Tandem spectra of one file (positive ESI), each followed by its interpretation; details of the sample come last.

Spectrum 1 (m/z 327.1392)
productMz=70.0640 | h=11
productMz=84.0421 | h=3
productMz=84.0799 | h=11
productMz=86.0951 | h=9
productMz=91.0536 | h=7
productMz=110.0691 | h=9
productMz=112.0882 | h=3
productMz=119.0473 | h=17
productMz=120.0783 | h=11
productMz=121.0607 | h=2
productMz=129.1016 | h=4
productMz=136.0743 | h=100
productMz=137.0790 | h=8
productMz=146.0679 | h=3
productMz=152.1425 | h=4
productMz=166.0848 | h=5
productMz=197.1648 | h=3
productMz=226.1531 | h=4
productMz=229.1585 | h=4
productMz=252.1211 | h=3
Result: Fragments with one fitting formula: 91.0536 C7H7+, 86.0951 C5H12N+, 84.0799 C5H10N+, 70.0640 C4H8N+. Formula candidates: C11H23N2O9+, score 0.27. Observed at 2.7 min.

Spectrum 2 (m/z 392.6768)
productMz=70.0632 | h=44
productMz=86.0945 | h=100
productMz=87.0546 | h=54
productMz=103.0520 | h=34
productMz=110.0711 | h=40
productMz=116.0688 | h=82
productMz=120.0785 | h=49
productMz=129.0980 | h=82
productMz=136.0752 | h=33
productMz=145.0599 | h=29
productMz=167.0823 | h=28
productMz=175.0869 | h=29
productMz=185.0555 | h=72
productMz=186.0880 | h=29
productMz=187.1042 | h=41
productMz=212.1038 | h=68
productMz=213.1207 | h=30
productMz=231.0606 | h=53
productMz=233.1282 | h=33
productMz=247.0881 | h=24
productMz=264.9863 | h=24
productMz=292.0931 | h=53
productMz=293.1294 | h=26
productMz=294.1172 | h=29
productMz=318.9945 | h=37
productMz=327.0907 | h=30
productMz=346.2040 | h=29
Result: Fragments with one fitting formula: 136.0752 C8H10NO+, 116.0688 C5H10NO2+, 87.0546 C3H7N2O+. Observed at 2.9 min.

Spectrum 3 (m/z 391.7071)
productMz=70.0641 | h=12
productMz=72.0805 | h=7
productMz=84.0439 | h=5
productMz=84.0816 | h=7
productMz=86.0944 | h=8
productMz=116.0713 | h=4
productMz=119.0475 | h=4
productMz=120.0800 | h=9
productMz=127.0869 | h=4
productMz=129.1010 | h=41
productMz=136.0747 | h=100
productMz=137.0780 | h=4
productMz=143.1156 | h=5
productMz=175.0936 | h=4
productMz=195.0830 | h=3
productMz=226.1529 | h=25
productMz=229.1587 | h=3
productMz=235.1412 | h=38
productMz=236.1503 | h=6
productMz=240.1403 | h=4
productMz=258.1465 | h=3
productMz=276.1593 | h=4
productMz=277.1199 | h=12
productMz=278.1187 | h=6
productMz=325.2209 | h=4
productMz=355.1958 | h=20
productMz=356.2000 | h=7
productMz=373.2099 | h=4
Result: Fragments with one fitting formula: 120.0800 C8H10N+, 72.0805 C4H10N+, 70.0641 C4H8N+. Observed at 2.9 min.

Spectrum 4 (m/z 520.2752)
productMz=70.0641 | h=27 | id=C4H8N+
productMz=84.0800 | h=9 | id=C5H10N+
productMz=86.0965 | h=7 | id=C5H12N+
productMz=111.0714 | h=6
productMz=116.0667 | h=7
productMz=120.0801 | h=35 | id=C8H10N+
productMz=121.0813 | h=7
productMz=129.1002 | h=18
productMz=136.0746 | h=8 | id=C8H10NO+
productMz=143.1166 | h=18 | id=C7H15N2O+
productMz=147.0431 | h=6 | id=C9H7O2+
productMz=155.0784 | h=6
productMz=157.1322 | h=32 | id=C8H17N2O+
productMz=171.1113 | h=24 | id=C8H15N2O2+
productMz=172.1140 | h=6
productMz=182.0759 | h=8 | id=C4H12N3O5+
productMz=185.1278 | h=10 | id=C9H17N2O2+
productMz=193.0943 | h=7
productMz=197.1234 | h=9 | id=C5H17N4O4+
productMz=201.1260 | h=7 | id=C14H17O+
productMz=203.1024 | h=100
productMz=217.0921 | h=6 | id=C7H13N4O4+
productMz=242.1501 | h=8
productMz=245.1324 | h=9
productMz=279.1309 | h=35 | id=C14H19N2O4+
productMz=338.0589 | h=7
productMz=379.1697 | h=6
productMz=417.2168 | h=6
Result: Ion formula probably C25H38N5O7+. Observed at 3.0 min.

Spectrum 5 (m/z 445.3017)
productMz=70.0639 | h=7 | id=C4H8N+
productMz=72.0794 | h=22 | id=C4H10N+
productMz=86.0955 | h=100 | id=C5H12N+
productMz=87.0543 | h=5 | id=C3H7N2O+
productMz=87.0994 | h=6
productMz=110.0691 | h=11
productMz=116.0694 | h=12 | id=C5H10NO2+
productMz=120.0775 | h=13
productMz=127.0863 | h=7 | id=C6H11N2O+
productMz=129.1002 | h=17 | id=C6H13N2O+
productMz=143.1145 | h=7
productMz=159.1134 | h=6
productMz=169.0983 | h=8
productMz=176.0908 | h=6 | id=C7H14NO4+
productMz=185.1631 | h=19 | id=C10H21N2O+
productMz=187.0896 | h=5
productMz=199.1799 | h=59 | id=C11H23N2O+
productMz=200.1809 | h=9
productMz=211.1181 | h=5 | id=C9H15N4O2+
productMz=215.1411 | h=10 | id=C15H19O+
productMz=219.1334 | h=6 | id=C9H19N2O4+
productMz=220.1320 | h=5 | id=C13H18NO2+
productMz=227.1747 | h=38 | id=C12H23N2O2+
productMz=241.1295 | h=5
productMz=281.2238 | h=7
productMz=294.1272 | h=6
productMz=309.1136 | h=5
productMz=314.2089 | h=8 | id=C20H28NO2+
Result: Likely formula C21H40N4O6 ([M+H]+, ion C21H41N4O6+). This scan alone may not settle the call. Observed at 3.0 min.

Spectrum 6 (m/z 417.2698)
productMz=70.0650 | h=12 | id=C4H8N+
productMz=72.0798 | h=65 | id=C4H10N+
productMz=73.0853 | h=7
productMz=84.0424 | h=7
productMz=84.0794 | h=6 | id=C5H10N+
productMz=85.0368 | h=4
productMz=86.0952 | h=17 | id=C5H12N+
productMz=110.0705 | h=11 | id=C5H8N3+
productMz=114.0917 | h=20
productMz=120.0795 | h=10 | id=C8H10N+
productMz=123.0437 | h=6 | id=C7H7O2+
productMz=127.0869 | h=5
productMz=129.1016 | h=8 | id=C6H13N2O+
productMz=143.1168 | h=23 | id=C7H15N2O+
productMz=146.0645 | h=4
productMz=150.0560 | h=11
productMz=155.0833 | h=5 | id=C12H11+
productMz=156.0863 | h=4
productMz=159.1127 | h=100
productMz=160.1144 | h=7
productMz=165.0531 | h=5 | id=C9H9O3+
productMz=187.1061 | h=20 | id=C8H15N2O3+
productMz=213.0928 | h=6
productMz=216.1345 | h=4
productMz=225.1703 | h=6 | id=C11H21N4O+
productMz=231.1645 | h=4
productMz=304.1757 | h=5
productMz=312.1564 | h=4
Result: Likely formula C19H36N4O6 ([M+H]+, ion C19H37N4O6+). Observed at 3.1 min.

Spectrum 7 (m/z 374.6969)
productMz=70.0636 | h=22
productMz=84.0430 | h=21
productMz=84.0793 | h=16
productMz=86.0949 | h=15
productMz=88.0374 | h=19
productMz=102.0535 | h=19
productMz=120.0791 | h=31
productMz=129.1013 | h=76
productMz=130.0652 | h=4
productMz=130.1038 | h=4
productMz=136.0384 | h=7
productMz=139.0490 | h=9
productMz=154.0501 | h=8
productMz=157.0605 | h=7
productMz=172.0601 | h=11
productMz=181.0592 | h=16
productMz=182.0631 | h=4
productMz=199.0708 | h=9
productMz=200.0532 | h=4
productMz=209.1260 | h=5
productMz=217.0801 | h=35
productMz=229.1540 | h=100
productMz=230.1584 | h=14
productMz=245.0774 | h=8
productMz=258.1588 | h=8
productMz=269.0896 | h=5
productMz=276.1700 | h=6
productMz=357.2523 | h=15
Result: Fragments with one fitting formula: 139.0490 C6H7N2O2+, 120.0791 C8H10N+, 102.0535 C4H8NO2+, 86.0949 C5H12N+, 84.0793 C5H10N+, 84.0430 C4H6NO+, 70.0636 C4H8N+. Observed at 3.2 min.

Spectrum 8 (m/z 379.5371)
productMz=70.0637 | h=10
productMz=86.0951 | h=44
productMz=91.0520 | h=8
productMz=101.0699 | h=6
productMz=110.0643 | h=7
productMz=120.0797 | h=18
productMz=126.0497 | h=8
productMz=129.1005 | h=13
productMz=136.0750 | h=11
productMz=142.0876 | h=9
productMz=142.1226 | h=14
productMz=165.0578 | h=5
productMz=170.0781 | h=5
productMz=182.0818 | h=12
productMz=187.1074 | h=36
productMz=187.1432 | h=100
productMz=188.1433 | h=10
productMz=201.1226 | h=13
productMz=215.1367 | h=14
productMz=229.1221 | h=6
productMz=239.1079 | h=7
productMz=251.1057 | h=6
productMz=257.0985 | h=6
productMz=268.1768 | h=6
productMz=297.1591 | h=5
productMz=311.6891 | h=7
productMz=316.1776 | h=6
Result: Fragments with one fitting formula: 136.0750 C8H10NO+, 120.0797 C8H10N+, 101.0699 C4H9N2O+, 86.0951 C5H12N+, 70.0637 C4H8N+. Observed at 3.2 min.

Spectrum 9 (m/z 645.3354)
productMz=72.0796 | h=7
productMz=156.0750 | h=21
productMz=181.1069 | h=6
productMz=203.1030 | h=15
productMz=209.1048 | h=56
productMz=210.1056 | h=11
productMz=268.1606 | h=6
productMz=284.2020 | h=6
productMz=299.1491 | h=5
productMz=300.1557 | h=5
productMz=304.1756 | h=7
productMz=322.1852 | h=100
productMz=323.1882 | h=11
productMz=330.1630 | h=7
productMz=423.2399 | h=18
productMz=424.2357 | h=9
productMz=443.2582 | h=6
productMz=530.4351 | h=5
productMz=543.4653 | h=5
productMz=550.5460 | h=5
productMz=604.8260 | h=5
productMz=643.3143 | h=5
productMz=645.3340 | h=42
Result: Fragments with one fitting formula: 156.0750 C6H10N3O2+, 72.0796 C4H10N+. Observed at 3.2 min.

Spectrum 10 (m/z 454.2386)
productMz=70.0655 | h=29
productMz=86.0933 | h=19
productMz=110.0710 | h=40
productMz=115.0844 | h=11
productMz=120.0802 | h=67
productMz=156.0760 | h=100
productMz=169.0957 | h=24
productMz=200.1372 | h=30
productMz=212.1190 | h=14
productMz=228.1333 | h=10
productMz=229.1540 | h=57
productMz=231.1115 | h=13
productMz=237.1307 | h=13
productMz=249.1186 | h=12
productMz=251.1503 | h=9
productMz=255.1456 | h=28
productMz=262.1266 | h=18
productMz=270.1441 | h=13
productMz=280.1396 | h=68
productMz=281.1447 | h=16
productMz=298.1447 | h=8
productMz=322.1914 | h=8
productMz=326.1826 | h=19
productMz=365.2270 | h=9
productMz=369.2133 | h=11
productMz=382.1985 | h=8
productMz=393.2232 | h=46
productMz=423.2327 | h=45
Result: Fragments with one fitting formula: 120.0802 C8H10N+, 70.0655 C4H8N+. Observed at 3.2 min.

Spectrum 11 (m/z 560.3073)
productMz=70.0635 | h=22
productMz=84.0785 | h=15
productMz=120.0805 | h=32 | id=C8H10N+
productMz=129.1014 | h=78 | id=C6H13N2O+
productMz=136.0735 | h=30 | id=C6H8N4+•
productMz=166.0846 | h=22 | id=C9H12NO2+
productMz=181.0608 | h=44
productMz=199.0733 | h=19 | id=C13H11O2+
productMz=201.1207 | h=14
productMz=213.0863 | h=13 | id=C9H13N2O4+
productMz=215.1382 | h=80 | id=C10H19N2O3+
productMz=217.0798 | h=100 | id=C8H13N2O5+
productMz=226.1542 | h=97 | id=C11H20N3O2+
productMz=231.1089 | h=20
productMz=237.1233 | h=47 | id=C15H15N3+•
productMz=245.0757 | h=88 | id=C9H13N2O6+
productMz=258.1438 | h=13 | id=C11H20N3O4+
productMz=265.1203 | h=22 | id=C18H17O2+
productMz=277.1167 | h=35 | id=C14H17N2O4+
productMz=286.1441 | h=20 | id=C20H18N2+•
productMz=312.1895 | h=80 | id=C15H26N3O4+
productMz=313.1932 | h=12
productMz=328.1151 | h=36 | id=C18H18NO5+
productMz=346.1212 | h=25
productMz=355.1977 | h=48 | id=C21H27N2O3+
productMz=423.2238 | h=37 | id=C25H31N2O4+
productMz=520.2782 | h=52
productMz=521.2805 | h=19
Result: Likely formula C28H41N5O7 ([M+H]+, ion C28H42N5O7+). Likely class: Polypeptides. This scan alone may not settle the call. Observed at 3.2 min.
Structure candidates for C28H41N5O7 [M+H]+, most likely first: CC(C)C(NC(=O)C1CCCN1C(=O)C1CCCN1C(=O)C(NC(=O)C(N)Cc1ccccc1)C(C)O)C(=O)O (in silico) 0.19; not listed 0.81

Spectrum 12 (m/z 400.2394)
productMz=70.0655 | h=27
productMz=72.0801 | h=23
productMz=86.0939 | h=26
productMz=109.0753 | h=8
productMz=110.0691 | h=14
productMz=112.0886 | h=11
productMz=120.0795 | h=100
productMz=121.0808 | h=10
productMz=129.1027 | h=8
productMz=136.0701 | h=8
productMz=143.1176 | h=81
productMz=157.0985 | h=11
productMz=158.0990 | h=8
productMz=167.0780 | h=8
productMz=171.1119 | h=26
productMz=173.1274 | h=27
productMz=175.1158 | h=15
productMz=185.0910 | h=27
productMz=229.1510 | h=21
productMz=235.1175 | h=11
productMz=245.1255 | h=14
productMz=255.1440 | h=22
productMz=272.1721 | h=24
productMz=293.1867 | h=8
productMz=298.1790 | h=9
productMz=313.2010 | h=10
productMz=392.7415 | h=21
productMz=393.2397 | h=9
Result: Fragments with one fitting formula: 143.1176 C7H15N2O+, 120.0795 C8H10N+, 109.0753 C6H9N2+, 72.0801 C4H10N+, 70.0655 C4H8N+. Observed at 3.3 min.

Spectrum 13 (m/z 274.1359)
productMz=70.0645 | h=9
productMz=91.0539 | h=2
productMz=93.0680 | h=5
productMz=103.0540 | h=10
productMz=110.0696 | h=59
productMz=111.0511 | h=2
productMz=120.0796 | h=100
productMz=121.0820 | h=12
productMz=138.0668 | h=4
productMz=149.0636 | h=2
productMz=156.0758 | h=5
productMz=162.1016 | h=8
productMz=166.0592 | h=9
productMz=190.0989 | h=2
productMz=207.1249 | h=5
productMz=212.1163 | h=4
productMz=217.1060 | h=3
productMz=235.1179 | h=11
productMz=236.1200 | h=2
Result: Fragments with one fitting formula: 120.0796 C8H10N+, 103.0540 C8H7+, 70.0645 C4H8N+. Observed at 3.3 min.

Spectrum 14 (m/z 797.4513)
productMz=157.0977 | h=6
productMz=165.0582 | h=5
productMz=212.1023 | h=13 | id=C9H14N3O3+
productMz=213.1060 | h=6
productMz=214.1188 | h=17
productMz=260.1638 | h=6 | id=C16H22NO2+
productMz=299.2109 | h=6
productMz=325.1868 | h=23
productMz=408.1632 | h=6
productMz=414.2303 | h=7
productMz=438.2659 | h=6
productMz=454.2273 | h=6
productMz=455.1823 | h=9
productMz=471.2570 | h=100
productMz=472.2592 | h=37
productMz=473.2596 | h=10
productMz=493.2827 | h=5
productMz=521.2750 | h=7
productMz=531.2619 | h=10
productMz=538.3032 | h=11
productMz=584.3438 | h=12
productMz=622.0288 | h=5
productMz=623.3694 | h=7
productMz=634.3386 | h=7
productMz=644.0089 | h=6
productMz=651.3764 | h=16
productMz=652.3981 | h=7 | id=C31H54N7O8+
productMz=797.4457 | h=39 | id=C35H61N10O11+ (precursor)
Result: Ion formula probably C35H61N10O11+. Observed at 3.4 min.

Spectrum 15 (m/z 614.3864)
productMz=84.0450 | h=20
productMz=86.0952 | h=67 | id=C5H12N+
productMz=101.0683 | h=67
productMz=110.0715 | h=52
productMz=131.0824 | h=19
productMz=136.0756 | h=44 | id=C8H10NO+
productMz=157.1353 | h=66
productMz=172.1064 | h=33 | id=C7H14N3O2+
productMz=181.0486 | h=22
productMz=185.0912 | h=73 | id=C8H13N2O3+
productMz=201.1185 | h=49
productMz=207.1165 | h=23 | id=C16H15+
productMz=229.1523 | h=21 | id=C11H21N2O3+
productMz=270.1381 | h=20 | id=C7H20N5O6+
productMz=280.1682 | h=26 | id=C19H22NO+
productMz=299.1676 | h=55
productMz=313.1847 | h=100
productMz=333.6916 | h=20
productMz=341.1881 | h=39 | id=C13H29N2O8+
productMz=370.1992 | h=30 | id=C11H28N7O7+
productMz=384.2257 | h=92
productMz=387.2193 | h=52
productMz=388.2198 | h=24
productMz=408.4457 | h=26
productMz=412.2575 | h=38
productMz=485.2558 | h=22 | id=C22H37N4O8+
Result: Ion formula probably C28H52N7O8+. Observed at 3.4 min.

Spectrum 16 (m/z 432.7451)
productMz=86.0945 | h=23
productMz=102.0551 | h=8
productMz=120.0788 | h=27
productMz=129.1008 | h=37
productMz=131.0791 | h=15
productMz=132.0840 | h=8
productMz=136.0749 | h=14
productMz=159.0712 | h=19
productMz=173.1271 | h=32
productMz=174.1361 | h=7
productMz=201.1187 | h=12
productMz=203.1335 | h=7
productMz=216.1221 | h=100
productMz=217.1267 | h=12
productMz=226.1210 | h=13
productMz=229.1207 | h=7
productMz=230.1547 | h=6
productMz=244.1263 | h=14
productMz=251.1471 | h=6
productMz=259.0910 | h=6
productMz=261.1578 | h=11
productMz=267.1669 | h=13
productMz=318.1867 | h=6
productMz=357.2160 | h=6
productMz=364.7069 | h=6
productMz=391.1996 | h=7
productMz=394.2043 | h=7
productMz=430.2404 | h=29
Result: Fragments with one fitting formula: 136.0749 C8H10NO+, 102.0551 C4H8NO2+. Observed at 3.4 min.

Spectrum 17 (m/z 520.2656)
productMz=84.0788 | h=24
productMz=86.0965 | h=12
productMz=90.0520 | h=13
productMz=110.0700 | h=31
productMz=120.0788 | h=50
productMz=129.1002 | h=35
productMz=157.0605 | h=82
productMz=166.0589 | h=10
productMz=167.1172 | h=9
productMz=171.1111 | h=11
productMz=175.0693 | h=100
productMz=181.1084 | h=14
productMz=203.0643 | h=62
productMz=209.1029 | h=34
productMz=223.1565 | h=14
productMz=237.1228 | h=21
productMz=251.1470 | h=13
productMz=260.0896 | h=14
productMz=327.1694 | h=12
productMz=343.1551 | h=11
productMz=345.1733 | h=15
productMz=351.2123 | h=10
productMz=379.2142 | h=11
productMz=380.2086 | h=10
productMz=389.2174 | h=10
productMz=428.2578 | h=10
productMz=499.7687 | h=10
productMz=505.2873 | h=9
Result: Fragments with one fitting formula: 167.1172 C9H15N2O+, 110.0700 C5H8N3+, 86.0965 C5H12N+. Observed at 3.4 min.

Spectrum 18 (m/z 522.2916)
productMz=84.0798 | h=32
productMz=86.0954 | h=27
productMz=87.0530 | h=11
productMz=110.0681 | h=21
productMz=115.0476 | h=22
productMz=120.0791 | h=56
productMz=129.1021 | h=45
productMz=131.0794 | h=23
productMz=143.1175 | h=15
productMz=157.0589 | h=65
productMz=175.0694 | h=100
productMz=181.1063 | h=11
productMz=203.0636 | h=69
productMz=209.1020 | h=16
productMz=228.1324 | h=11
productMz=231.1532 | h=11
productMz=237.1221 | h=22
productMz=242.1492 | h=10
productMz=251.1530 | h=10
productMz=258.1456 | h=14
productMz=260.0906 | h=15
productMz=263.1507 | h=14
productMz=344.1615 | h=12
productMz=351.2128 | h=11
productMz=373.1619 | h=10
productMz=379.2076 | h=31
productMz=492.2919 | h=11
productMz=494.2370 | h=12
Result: Fragments with one fitting formula: 157.0589 C6H9N2O3+, 143.1175 C7H15N2O+, 129.1021 C6H13N2O+, 120.0791 C8H10N+, 86.0954 C5H12N+, 84.0798 C5H10N+. Observed at 3.4 min.

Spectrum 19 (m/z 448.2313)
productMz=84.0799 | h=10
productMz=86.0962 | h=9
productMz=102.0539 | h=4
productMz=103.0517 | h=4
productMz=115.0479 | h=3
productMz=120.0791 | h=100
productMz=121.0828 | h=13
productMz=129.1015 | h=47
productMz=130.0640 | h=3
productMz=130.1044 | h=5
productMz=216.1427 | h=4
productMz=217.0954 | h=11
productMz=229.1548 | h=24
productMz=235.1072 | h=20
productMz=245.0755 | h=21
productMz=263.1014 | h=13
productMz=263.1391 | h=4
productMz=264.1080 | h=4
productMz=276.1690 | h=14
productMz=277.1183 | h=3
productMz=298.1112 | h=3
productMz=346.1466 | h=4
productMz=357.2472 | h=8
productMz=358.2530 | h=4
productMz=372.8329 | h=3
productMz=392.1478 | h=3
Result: Fragments with one fitting formula: 129.1015 C6H13N2O+, 120.0791 C8H10N+, 86.0962 C5H12N+, 84.0799 C5H10N+. Observed at 3.5 min.

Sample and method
Organism: Homo sapiens
Instrument: maXis
Preparation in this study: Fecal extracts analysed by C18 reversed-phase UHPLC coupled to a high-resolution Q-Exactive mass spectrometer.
Run details: clinical group: ulcerative colitis; material: feces
Title: IBD Severity Part 2 Human Samples
Repository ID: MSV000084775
